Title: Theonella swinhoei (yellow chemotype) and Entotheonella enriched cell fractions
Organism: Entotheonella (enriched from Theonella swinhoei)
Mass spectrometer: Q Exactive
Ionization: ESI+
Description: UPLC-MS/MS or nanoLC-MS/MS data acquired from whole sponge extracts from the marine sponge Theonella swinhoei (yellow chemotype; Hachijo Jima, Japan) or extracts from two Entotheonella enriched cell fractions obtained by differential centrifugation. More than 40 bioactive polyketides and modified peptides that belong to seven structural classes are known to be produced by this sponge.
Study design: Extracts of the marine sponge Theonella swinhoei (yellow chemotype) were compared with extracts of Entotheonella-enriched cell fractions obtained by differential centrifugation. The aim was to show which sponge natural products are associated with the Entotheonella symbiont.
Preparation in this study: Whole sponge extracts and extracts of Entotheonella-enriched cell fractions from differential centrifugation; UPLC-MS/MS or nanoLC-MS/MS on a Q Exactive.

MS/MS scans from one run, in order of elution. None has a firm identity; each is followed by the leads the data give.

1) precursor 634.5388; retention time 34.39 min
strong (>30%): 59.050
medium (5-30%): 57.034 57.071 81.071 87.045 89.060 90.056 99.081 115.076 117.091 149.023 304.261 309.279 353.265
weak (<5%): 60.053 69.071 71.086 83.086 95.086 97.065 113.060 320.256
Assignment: Fragments with one fitting formula: 117.091 C6H13O2+, 115.076 C6H11O2+, 99.081 C6H11O+, 90.056 C3H8NO2+, 89.060 C4H9O2+, 87.045 C4H7O2+, 81.071 C6H9+, 59.050 C3H7O+.

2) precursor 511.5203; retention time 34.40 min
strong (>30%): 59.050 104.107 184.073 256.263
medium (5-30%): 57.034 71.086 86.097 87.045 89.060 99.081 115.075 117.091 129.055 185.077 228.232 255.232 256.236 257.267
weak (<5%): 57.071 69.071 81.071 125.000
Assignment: The ion at 256.263 would be the monomer if this is a proton-bound dimer. Fragments with one fitting formula: 129.055 C6H9O3+, 117.091 C6H13O2+, 115.075 C6H11O2+, 104.107 C5H14NO+, 99.081 C6H11O+, 89.060 C4H9O2+, 87.045 C4H7O2+, 86.097 C5H12N+, 71.086 C5H11+, 59.050 C3H7O+. Possible markers: 104.107 (choline).

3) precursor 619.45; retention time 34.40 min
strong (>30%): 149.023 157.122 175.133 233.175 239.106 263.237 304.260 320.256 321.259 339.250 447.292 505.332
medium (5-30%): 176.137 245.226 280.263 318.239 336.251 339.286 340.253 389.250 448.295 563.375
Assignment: No annotation.
